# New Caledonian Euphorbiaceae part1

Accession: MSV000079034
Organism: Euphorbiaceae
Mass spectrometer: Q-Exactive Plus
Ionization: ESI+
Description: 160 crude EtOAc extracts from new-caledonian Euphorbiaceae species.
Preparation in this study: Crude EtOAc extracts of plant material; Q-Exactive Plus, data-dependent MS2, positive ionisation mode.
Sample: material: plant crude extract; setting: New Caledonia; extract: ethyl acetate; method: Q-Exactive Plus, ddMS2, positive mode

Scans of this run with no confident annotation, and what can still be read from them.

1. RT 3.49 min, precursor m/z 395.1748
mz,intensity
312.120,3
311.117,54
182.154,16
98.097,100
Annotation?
Small ions: 98.097 C6H12N+. No formula scored well. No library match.

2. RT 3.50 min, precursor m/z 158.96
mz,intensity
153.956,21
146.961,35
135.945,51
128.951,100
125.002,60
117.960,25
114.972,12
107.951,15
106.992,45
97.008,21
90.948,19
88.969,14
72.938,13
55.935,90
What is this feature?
Likely inorganic or metal-containing ion. Estimated probability 0.80.

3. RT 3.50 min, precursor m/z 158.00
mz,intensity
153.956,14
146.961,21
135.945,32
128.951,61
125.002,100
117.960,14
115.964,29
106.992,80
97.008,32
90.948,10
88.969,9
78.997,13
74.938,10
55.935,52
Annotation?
Likely inorganic or metal-containing ion. Estimated probability 0.80.

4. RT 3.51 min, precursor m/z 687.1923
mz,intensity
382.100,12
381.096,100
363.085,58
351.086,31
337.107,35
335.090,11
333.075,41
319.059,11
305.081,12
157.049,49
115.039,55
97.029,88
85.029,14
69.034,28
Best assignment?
Small ions: 115.039 C5H7O3+, 97.029 C5H5O2+, 85.029 C4H5O2+, 69.034 C4H5O+. No formula scored well. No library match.

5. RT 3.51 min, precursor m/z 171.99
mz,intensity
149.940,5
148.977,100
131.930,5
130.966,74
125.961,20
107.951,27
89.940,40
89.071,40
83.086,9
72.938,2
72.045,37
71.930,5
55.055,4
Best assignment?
Likely inorganic or metal-containing ion. Estimated probability 0.80.

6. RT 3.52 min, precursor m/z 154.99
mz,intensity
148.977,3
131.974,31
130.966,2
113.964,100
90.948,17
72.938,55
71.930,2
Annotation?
Likely inorganic or metal-containing ion. Estimated probability 0.80.

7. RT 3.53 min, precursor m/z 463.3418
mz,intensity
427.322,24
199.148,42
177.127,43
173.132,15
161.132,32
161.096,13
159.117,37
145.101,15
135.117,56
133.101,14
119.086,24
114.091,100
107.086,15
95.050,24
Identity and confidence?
Small ions: 161.132 C12H17+, 159.117 C12H15+, 145.101 C11H13+, 135.117 C10H15+, 119.086 C9H11+, 114.091 C6H12NO+, 107.086 C8H11+, 95.050 C6H7O+. No formula scored well. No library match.

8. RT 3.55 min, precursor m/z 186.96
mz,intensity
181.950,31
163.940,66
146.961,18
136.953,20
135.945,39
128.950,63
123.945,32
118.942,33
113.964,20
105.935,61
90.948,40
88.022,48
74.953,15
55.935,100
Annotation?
Likely inorganic or metal-containing ion. Estimated probability 0.80.

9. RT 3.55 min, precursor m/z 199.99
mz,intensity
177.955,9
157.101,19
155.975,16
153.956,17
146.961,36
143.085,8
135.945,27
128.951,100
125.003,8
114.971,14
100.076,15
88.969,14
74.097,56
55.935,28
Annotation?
Likely iron adduct ion: FeC4H13O3Cl+. Estimated probability 0.94.

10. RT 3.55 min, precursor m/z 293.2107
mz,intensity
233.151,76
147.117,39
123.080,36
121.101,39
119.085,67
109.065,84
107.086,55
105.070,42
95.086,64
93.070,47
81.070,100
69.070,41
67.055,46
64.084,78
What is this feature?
Small ions: 147.117 C11H15+, 123.080 C8H11O+, 119.085 C9H11+, 109.065 C7H9O+, 107.086 C8H11+, 105.070 C8H9+, 95.086 C7H11+, 93.070 C7H9+, 81.070 C6H9+, 69.070 C5H9+, 67.055 C5H7+. No formula scored well. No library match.

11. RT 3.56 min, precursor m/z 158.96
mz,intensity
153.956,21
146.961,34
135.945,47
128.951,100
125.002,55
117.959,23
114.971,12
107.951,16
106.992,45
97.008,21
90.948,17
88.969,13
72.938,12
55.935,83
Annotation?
Likely inorganic or metal-containing ion. Estimated probability 0.80.

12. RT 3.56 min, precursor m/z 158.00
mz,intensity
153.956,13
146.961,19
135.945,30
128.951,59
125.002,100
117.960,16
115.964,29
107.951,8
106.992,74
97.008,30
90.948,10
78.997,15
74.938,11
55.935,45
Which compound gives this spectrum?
Likely inorganic or metal-containing ion. Estimated probability 0.80.

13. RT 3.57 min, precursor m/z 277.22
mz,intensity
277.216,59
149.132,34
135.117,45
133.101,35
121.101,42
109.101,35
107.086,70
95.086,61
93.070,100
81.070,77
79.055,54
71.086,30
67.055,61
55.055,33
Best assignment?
Small ions: 71.086 C5H11+, 67.055 C5H7+, 55.055 C4H7+. No formula scored well. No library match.

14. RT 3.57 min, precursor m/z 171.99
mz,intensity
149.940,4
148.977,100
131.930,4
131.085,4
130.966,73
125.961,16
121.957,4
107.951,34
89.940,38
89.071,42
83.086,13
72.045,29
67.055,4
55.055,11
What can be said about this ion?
Likely inorganic or metal-containing ion. Estimated probability 0.80.

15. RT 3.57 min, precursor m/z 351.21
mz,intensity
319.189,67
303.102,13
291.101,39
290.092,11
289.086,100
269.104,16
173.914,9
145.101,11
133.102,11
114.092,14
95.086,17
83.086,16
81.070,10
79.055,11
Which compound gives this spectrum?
Small ions: 145.101 C11H13+, 114.092 C6H12NO+, 95.086 C7H11+, 83.086 C6H11+, 81.070 C6H9+, 79.055 C6H7+. No formula scored well. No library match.
